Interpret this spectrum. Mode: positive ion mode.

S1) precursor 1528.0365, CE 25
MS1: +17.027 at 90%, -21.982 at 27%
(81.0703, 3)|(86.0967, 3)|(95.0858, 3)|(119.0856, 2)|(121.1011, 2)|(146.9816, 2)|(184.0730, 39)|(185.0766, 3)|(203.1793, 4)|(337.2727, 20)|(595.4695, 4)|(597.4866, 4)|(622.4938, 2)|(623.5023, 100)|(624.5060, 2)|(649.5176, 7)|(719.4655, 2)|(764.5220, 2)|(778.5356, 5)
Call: The ion is C86H149N2O16P2+. Another ion of the same compound would help confirm this. Much of the strong signal is not assigned to this ion. Retention time: 8.2 min.

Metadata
Species: Mus musculus
MS platform: Thermo Q Exactive Plus Orbitrap
Sample: genotype: wild type; treatment: 24 h fasting then N-acetylcysteine; material: liver; method: positive mode, reversed phase C18; time: 3 h NAC; chromatography: Reversed phase; ACQUITY UPLC CSH C18 (100 x 2.1mm,1.7um)
Title: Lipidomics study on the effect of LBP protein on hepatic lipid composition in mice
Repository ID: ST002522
